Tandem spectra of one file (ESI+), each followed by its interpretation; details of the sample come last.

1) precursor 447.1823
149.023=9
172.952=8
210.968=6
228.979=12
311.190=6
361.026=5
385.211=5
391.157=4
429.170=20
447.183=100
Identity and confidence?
Tentative formulas, best first: C22H32NaO6S+ (score 0.21, explains 59%). RT 1205 s.

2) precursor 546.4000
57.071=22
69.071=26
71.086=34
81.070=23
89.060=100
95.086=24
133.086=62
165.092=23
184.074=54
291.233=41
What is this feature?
Fragments with one fitting formula: 165.092 C10H13O2+, 133.086 C6H13O3+, 95.086 C7H11+, 89.060 C4H9O2+, 81.070 C6H9+, 71.086 C5H11+, 69.071 C5H9+. RT 1214 s.

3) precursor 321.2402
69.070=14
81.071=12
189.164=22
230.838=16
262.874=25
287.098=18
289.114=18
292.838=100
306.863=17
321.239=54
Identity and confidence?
Fragments with one fitting formula: 81.071 C6H9+, 69.070 C5H9+. RT 1217 s.

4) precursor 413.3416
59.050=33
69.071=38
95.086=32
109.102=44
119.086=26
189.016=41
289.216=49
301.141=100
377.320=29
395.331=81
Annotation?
Losses from the precursor: H2O to 395.331. Fragments with one fitting formula: 119.086 C9H11+, 109.102 C8H13+, 95.086 C7H11+, 69.071 C5H9+. RT 1228 s.

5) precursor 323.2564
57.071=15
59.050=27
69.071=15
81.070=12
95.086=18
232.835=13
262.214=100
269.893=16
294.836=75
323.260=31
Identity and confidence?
Fragments with one fitting formula: 95.086 C7H11+, 81.070 C6H9+, 57.071 C4H9+. RT 1231 s.

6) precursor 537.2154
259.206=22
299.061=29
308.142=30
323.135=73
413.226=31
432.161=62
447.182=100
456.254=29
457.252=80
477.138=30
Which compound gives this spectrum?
Losses from the precursor: HPO3 to 457.252. RT 1234 s.

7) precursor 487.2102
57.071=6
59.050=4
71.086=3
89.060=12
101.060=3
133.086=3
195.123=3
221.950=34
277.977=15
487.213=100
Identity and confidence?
Fragments with one fitting formula: 101.060 C5H9O2+, 89.060 C4H9O2+, 71.086 C5H11+, 59.050 C3H7O+, 57.071 C4H9+. RT 1237 s.

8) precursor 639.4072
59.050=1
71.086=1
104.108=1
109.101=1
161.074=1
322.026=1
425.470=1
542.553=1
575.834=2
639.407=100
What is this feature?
Ion formula C33H60NaO10+; adduct and structure open. Another ion of the same compound would help confirm this. RT 1244 s.

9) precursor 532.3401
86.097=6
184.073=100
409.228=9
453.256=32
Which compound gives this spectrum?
Tentative composition C27H51NO7P+. Likely class: Glycerophospholipids. Estimated probability 0.78. RT 1247 s.
Fragment ions: 184.073 = C5H15NO4P+; 86.097 = C5H12N+

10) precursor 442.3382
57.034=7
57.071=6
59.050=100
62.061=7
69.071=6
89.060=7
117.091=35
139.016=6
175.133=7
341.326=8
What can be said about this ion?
[M+NH4]+ of C21H44O8; probably PPG (7), CC(O)COC(C)COC(C)COC(C)COC(C)COC(C)COC(C)CO or a near isomer. Estimated probability 0.89. RT 1252 s.
Candidates for C21H44O8 [M+NH4]+, with the chance of each: PPG (7), CC(O)COC(C)COC(C)COC(C)COC(C)COC(C)COC(C)CO, p=32%; CC(O)COCC(C)OCC(C)OCC(C)OCC(C)OCC(C)OCC(C)O, p=6%; other, p=62%
Fragment ions: 175.133 = C9H19O3+; 117.091 = C6H13O2+; 89.060 = C4H9O2+; 69.071 = C5H9+; 59.050 = C3H7O+; 57.071 = C4H9+; 57.034 = C3H5O+

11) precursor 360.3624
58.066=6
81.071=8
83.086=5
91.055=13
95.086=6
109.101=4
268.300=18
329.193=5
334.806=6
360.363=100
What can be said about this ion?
Ion formula C25H46N+; adduct and structure open. Estimated probability 1.00. RT 1255 s.
Fragment ions: 360.363 = C25H46N+ (precursor); 109.101 = C8H13+; 95.086 = C7H11+; 91.055 = C7H7+; 83.086 = C6H11+; 81.071 = C6H9+; 58.066 = C3H8N+

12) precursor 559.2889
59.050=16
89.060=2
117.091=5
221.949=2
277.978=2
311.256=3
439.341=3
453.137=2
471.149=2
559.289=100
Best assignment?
Fragments with one fitting formula: 117.091 C6H13O2+, 89.060 C4H9O2+. RT 1260 s.

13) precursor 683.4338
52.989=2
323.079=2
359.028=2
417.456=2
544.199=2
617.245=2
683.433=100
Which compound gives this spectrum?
Tentative composition C35H64NaO11+. Another ion of the same compound would help confirm this. RT 1267 s.

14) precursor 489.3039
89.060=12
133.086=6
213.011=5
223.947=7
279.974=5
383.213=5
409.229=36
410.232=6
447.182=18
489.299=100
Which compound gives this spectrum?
Fragments with one fitting formula: 133.086 C6H13O3+, 89.060 C4H9O2+. RT 1277 s.

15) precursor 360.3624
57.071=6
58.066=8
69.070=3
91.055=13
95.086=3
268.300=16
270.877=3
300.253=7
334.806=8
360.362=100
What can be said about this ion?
[M]+ of C25H46N; probably Cetalkonium, CCCCCCCCCCCCCCCC[N+](C)(C)Cc1ccccc1 or a near isomer. Likely class: Benzene and substituted derivatives. Estimated probability 0.80. RT 1288 s.
Candidates for C25H46N [M]+, with the chance of each: Cetalkonium, CCCCCCCCCCCCCCCC[N+](C)(C)Cc1ccccc1, p=80%; other, p=20%
Fragment ions: 360.362 = C25H46N+ (precursor); 268.300 = C18H38N+ loss of C7H8; 95.086 = C7H11+; 91.055 = C7H7+; 69.070 = C5H9+; 58.066 = C3H8N+; 57.071 = C4H9+

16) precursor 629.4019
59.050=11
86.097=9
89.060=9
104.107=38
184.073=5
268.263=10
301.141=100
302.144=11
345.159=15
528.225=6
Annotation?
Fragments with one fitting formula: 104.107 C5H14NO+, 89.060 C4H9O2+, 86.097 C5H12N+, 59.050 C3H7O+. RT 1291 s.

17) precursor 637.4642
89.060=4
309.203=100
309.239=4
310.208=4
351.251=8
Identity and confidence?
Unassigned. RT 1294 s.

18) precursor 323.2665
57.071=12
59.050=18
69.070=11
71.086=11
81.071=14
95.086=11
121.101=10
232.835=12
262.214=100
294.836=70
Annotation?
Fragments with one fitting formula: 121.101 C9H13+, 95.086 C7H11+, 81.071 C6H9+, 71.086 C5H11+, 69.070 C5H9+. RT 1295 s.

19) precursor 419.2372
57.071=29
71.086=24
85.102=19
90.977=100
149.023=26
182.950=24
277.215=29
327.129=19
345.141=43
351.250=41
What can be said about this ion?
Fragments with one fitting formula: 85.102 C6H13+, 71.086 C5H11+. RT 1296 s.

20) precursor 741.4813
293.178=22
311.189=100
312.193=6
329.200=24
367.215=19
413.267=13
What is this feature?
Tentative formulas, best first: C39H70N2O9P+ (score 0.21, explains 100%). RT 1300 s.

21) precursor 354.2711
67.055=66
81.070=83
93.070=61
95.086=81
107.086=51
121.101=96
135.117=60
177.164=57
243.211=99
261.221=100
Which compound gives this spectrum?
Fragments with one fitting formula: 135.117 C10H15+, 121.101 C9H13+, 107.086 C8H11+, 95.086 C7H11+, 93.070 C7H9+, 81.070 C6H9+, 67.055 C5H7+. RT 1307 s.

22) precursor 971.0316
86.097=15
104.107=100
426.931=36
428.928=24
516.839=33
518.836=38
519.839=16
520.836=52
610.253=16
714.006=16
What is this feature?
Fragments with one fitting formula: 104.107 C5H14NO+, 86.097 C5H12N+. RT 1314 s.

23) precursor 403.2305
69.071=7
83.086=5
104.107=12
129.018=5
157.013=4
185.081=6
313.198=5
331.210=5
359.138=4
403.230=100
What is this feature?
Fragments with one fitting formula: 104.107 C5H14NO+, 83.086 C6H11+, 69.071 C5H9+. RT 1317 s.

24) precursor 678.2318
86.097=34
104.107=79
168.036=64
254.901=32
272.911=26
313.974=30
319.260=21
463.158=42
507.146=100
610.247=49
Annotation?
Fragments with one fitting formula: 104.107 C5H14NO+, 86.097 C5H12N+. RT 1319 s.

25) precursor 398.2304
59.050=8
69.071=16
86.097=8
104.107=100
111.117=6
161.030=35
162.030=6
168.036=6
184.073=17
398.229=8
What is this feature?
Likely the lipid LPC 9:0 (C17H36NO7P, [M+H]+). Estimated probability 0.84. RT 1320 s.
Fragment ions: 398.229 = C17H37NO7P+ (precursor); 184.073 = C5H15NO4P+; 111.117 = C8H15+; 104.107 = C5H14NO+; 86.097 = C5H12N+; 69.071 = C5H9+; 59.050 = C3H7O+

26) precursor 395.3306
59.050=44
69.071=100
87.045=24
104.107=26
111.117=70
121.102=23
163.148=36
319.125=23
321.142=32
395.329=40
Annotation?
Tentative composition C28H43O+. Estimated probability 0.90. RT 1326 s.
Candidates for C28H44O2 [M+H-H2O]+, with the chance of each: 25-hydroxyvitamin D2, C=C1CCC(O)CC1=CC=C1CCCC2(C)C1CCC2C(C)C=CC(C)C(C)(C)O, p=18%; C=C1CCC(O)CC1=CC=C1CCCC2(C)C(C(C)C=CCC(C)(C)O)CCC12C, p=8%; other, p=74%
Fragment ions: 395.329 = C28H43O+ (precursor); 163.148 = C12H19+; 121.102 = C9H13+; 111.117 = C8H15+; 69.071 = C5H9+; 59.050 = C3H7O+

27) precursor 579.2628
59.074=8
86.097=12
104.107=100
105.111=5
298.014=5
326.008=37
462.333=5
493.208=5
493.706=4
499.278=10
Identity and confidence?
Fragments with one fitting formula: 104.107 C5H14NO+, 86.097 C5H12N+. RT 1330 s.

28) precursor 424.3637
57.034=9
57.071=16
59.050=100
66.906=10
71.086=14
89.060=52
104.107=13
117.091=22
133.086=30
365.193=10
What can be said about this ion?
Tentative composition C22H50NO6+. Another ion of the same compound would help confirm this. Estimated probability 0.68. RT 1334 s.
Fragment ions: 117.091 = C6H13O2+; 71.086 = C5H11+; 59.050 = C3H7O+; 57.071 = C4H9+; 57.034 = C3H5O+

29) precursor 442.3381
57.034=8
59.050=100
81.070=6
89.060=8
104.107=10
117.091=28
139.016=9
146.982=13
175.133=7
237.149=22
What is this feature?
[M+NH4]+ of C21H44O8; probably PPG (7), CC(O)COC(C)COC(C)COC(C)COC(C)COC(C)COC(C)CO or a near isomer. Estimated probability 0.88. RT 1334 s.
Candidates for C21H44O8 [M+NH4]+, with the chance of each: PPG (7), CC(O)COC(C)COC(C)COC(C)COC(C)COC(C)COC(C)CO, p=32%; CC(O)COCC(C)OCC(C)OCC(C)OCC(C)OCC(C)OCC(C)O, p=6%; other, p=62%
Fragment ions: 237.149 = C14H21O3+; 175.133 = C9H19O3+; 117.091 = C6H13O2+; 89.060 = C4H9O2+; 81.070 = C6H9+; 59.050 = C3H7O+; 57.034 = C3H5O+

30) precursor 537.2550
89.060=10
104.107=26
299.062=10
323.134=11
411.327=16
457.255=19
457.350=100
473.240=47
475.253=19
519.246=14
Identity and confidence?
Losses from the precursor: H2O to 519.246, CH2O2 + H2O to 473.240. Fragments with one fitting formula: 104.107 C5H14NO+, 89.060 C4H9O2+. RT 1341 s.

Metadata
Species: Bathymodiolus azoricus
MS platform: Q Exactive
Preparation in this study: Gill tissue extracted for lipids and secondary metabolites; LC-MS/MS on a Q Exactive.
Sample metadata: material: gill tissue
Data set: Bathymodiolus comp
Repository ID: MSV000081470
